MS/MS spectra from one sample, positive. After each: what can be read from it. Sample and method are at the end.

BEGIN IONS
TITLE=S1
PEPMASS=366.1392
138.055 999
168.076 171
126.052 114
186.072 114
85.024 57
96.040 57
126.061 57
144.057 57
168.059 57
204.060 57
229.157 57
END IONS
The ion is C14H24NO10+. Class: Organooxygen compounds. Retention time: 360 s.
Possible structures (probability): Glycan Lacto-N-biose, CC(=O)NC1C(O)OC(CO)C(O)C1OC1OC(CO)C(O)C(O)C1O as [M+H-H2O]+, p=0.30 | Gal.beta.1-4GlcNAc, CC(=O)NC1C(O)OC(CO)C(OC2OC(CO)C(O)C(O)C2O)C1O as [M+H-H2O]+, p=0.08 | CC(=O)NC1C(OC2C(CO)OC(C=O)C2O)OC(CO)C(O)C1O as [M+H]+, p=0.07 | beta-Galf-(1->4)-GlcpNAc, CC(=O)NC1C(O)OC(CO)C(OC2OC(C(O)CO)C(O)C2O)C1O as [M+H-H2O]+, p=0.03 | other, p=0.52
Peaks: m/z 138.055 C7H8NO2+

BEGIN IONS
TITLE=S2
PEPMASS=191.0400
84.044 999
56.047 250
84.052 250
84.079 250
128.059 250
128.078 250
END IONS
Not annotated. Retention time: 364 s.

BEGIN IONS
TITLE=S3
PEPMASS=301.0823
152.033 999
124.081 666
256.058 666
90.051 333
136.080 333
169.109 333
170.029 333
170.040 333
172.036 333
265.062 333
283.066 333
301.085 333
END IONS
[M+Na]+ of C10H18N2O5S; best candidate, uncertain: gamma-Glutamylmethionine, CSCCC(NC(=O)CCC(N)C(=O)O)C(=O)O. Retention time: 370 s.
Peaks: m/z 136.080 C5H14NOS+ (C5H4NNaO4 lost) | m/z 301.085 precursor

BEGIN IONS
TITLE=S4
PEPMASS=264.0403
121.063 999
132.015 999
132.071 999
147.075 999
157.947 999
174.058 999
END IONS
Tentative composition C7H16KNO5P+. This ion alone may not settle the call. Retention time: 370 s.

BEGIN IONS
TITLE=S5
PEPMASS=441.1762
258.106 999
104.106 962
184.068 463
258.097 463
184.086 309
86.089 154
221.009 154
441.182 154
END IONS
Candidate ion formulas, none certain: C22H25N4O6+, score 0.18. By mass alone: 104.106 C5H14NO+. Possible markers: 104.106 (choline). Retention time: 376 s.

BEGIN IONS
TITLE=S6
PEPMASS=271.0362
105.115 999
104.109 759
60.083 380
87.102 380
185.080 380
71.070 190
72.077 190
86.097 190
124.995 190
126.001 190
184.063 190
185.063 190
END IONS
The ion is C8H12N2NaO5S+. This ion alone may not settle the call. Much of the strong signal is not assigned to this ion. Retention time: 377 s.

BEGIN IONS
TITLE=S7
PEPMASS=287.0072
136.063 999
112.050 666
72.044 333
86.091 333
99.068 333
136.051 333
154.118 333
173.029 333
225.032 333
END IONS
Tentative composition C8H12KN2O5S+. This ion alone may not settle the call. Retention time: 379 s.
Peaks: m/z 72.044 C3H6NO+ | m/z 136.051 C6H11KN+ (C2HNO5S lost)

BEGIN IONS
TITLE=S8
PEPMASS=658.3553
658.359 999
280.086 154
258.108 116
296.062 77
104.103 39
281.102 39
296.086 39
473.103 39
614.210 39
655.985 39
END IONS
Candidate ion formulas, none certain: C29H57NO13P+, score 0.13. The spectrum may be mixed. Retention time: 379 s.

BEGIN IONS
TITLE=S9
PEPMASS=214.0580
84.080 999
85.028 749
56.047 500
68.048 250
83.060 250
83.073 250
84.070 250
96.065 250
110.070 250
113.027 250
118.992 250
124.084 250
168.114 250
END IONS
[M+K]+ of C6H13N3O3, probably Citrulline, NC(=O)NCCCC(N)C(=O)O. Class: Carboxylic acids and derivatives. This ion alone may not settle the call. Retention time: 382 s.
Peaks: m/z 68.048 C4H6N+ (C2H7KN2O3 lost) | m/z 83.060 C4H7N2+ (C2H6KNO3 lost) | m/z 84.080 C5H10N+ (CH3KN2O3 lost) | m/z 85.028 C4H5O2+ (C2H8KN3O lost) | m/z 110.070 C5H8N3+ (CH5KO3 lost)

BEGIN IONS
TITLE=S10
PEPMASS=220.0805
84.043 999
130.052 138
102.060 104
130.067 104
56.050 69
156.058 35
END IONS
Tentative composition C8H14NO6+. Class: Carboxylic acids and derivatives. Retention time: 388 s.
Peaks: m/z 56.050 C3H6N+ (C5H8O6 lost) | m/z 84.043 C4H6NO+ (C4H8O5 lost)

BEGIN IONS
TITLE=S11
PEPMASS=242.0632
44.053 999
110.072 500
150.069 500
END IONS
Tentative composition C8H13NNaO6+. This ion alone may not settle the call. Much of the strong signal is not assigned to this ion. Retention time: 388 s.

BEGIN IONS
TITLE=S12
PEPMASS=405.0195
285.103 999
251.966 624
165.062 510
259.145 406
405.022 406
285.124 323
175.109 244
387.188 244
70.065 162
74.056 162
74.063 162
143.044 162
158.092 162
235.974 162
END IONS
By mass alone: 143.044 C5H7N2O3+, 70.065 C4H8N+. Possible markers: 70.065 (proline immonium). The spectrum may be mixed. Retention time: 390 s.

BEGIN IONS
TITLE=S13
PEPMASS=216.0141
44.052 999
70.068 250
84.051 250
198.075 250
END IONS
Tentative composition C6H8KN3NaO2+. This ion alone may not settle the call. Much of the strong signal is not assigned to this ion. Retention time: 394 s.

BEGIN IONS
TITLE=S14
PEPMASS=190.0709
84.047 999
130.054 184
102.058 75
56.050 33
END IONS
The ion is C7H12NO5+. This scan alone may not settle the call. Much of the strong signal is not assigned to this ion. Retention time: 395 s.

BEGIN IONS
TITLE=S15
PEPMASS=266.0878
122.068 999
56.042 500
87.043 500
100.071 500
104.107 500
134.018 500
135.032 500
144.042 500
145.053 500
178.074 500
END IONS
C9H17N2O5S+; most likely C9H16N2O5S as [M+H]+. No structure assigned. The selected precursor is its M+1 isotope peak. Retention time: 395 s.

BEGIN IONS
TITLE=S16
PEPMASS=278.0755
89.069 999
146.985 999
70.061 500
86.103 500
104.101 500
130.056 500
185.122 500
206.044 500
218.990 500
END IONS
The ion is C8H18NNaO6P+. This ion alone may not settle the call. Retention time: 396 s.

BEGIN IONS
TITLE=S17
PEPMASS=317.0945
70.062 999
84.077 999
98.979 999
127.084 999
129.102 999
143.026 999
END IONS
The ion is C10H18N2NaO8+. This ion alone may not settle the call. Retention time: 397 s.

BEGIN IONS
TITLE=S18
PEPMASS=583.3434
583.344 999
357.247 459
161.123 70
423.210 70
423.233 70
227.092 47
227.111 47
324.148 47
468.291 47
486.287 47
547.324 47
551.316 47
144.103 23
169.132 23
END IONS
Mass differences fit CH4O to 551.316, 2 H2O to 547.324. By mass alone: 144.103 C7H14NO2+. Retention time: 400 s.

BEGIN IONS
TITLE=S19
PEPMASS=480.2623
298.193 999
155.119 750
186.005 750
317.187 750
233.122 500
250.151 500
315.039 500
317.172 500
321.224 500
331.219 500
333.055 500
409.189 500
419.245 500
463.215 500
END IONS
Unassigned. Retention time: 400 s.

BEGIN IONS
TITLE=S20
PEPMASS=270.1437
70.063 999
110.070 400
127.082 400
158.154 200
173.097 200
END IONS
[M+H]+ of C12H19N3O4; a weak lead is Pro-Gly-Pro, O=C(NCC(=O)N1CCCC1C(=O)O)C1CCCN1 or something close to it. Retention time: 402 s.

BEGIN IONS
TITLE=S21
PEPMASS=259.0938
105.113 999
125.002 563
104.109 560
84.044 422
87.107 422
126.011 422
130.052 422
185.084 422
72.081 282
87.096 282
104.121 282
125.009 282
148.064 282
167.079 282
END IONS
Mass differences fit C5H7NO3 to 130.052. By mass alone: 105.113 C3H13N4+, 104.109 C5H14NO+, 72.081 C4H10N+. Possible markers: 104.109 (choline). Retention time: 405 s.

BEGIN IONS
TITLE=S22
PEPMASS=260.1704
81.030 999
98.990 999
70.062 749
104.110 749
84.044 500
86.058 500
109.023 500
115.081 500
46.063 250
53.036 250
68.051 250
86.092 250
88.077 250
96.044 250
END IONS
The ion is C10H22N5O3+. This scan alone may not settle the call. Much of the strong signal is not assigned to this ion. The spectrum may be mixed. Retention time: 405 s.

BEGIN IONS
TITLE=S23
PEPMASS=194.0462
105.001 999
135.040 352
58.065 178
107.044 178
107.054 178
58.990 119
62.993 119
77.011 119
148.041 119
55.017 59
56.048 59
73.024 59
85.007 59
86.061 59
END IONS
Mass differences fit CH2O2 to 148.041. By mass alone: 55.017 C3H3O+. Retention time: 406 s.

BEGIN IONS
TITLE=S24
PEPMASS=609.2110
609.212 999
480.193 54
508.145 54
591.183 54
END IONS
[M+Na]+ of C22H38N2O16; a weak lead is Glycan Man1, CC(=O)NC1C(O)OC(CO)C(OC2OC(CO)C(OC3OC(CO)C(O)C(O)C3O)C(O)C2NC(C)=O)C1O or something close to it. This scan alone may not settle the call. Retention time: 407 s.
Possible structures for C22H38N2O16 [M+Na]+ (probability): Glycan Man1, CC(=O)NC1C(O)OC(CO)C(OC2OC(CO)C(OC3OC(CO)C(O)C(O)C3O)C(O)C2NC(C)=O)C1O, p=0.62 | CC(=O)NC(C=O)C(O)C(OC1OC(CO)C(OC2OC(CO)C(O)C(O)C2NC(C)=O)C(O)C1O)C(O)CO, p=0.04 | CC(=O)NC(C=O)C(OC1OC(CO)C(O)C(OC2OC(CO)C(O)C(O)C2O)C1NC(C)=O)C(O)C(O)CO, p=0.03 | other, p=0.31
Peaks: m/z 480.193 C16H34NO15+ (C6H4NNaO lost) | m/z 609.212 precursor

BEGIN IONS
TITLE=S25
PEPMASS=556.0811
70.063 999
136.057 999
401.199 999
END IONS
Tentative composition C16H24N5O13P2+. This ion alone may not settle the call. The spectrum may be mixed. Retention time: 409 s.

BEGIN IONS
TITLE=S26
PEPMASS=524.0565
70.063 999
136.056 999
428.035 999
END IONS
The ion is C15H20N5O12P2+. This ion alone may not settle the call. Retention time: 410 s.

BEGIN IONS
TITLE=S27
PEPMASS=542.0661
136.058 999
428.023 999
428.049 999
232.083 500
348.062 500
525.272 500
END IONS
C15H22N5O13P2+; most likely C15H21N5O13P2 as [M+H]+. No structure assigned. Class: Purine nucleotides. Retention time: 410 s.

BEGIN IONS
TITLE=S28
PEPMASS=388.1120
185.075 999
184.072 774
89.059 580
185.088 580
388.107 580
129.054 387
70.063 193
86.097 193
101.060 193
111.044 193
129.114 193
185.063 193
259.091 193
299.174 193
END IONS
By mass alone: 89.059 C4H9O2+, 86.097 C5H12N+. Possible markers: 89.059 (polyethylene glycol unit). The spectrum may be mixed. Retention time: 410 s.

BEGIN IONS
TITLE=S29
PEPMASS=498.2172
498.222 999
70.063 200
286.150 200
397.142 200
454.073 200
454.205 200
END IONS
Tentative composition C19H33N5NaO9+. This ion alone may not settle the call. The spectrum may be mixed. Retention time: 411 s.

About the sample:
Sample origin: Homo sapiens
Mass spectrometer: ABI Sciex 6600 TripleTOF
Study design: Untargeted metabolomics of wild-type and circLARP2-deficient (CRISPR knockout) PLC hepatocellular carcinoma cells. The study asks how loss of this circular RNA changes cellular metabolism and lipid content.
Run details: material: Cultured cells; genotype: circLARP2 knockout; strain: PLC/PRF/5 (PLC) hepatocellular carcinoma cell line; chromatography: HILIC; ACQUITY UPLC BEH Amide (100 x 2.1mm,1.7um)
Title: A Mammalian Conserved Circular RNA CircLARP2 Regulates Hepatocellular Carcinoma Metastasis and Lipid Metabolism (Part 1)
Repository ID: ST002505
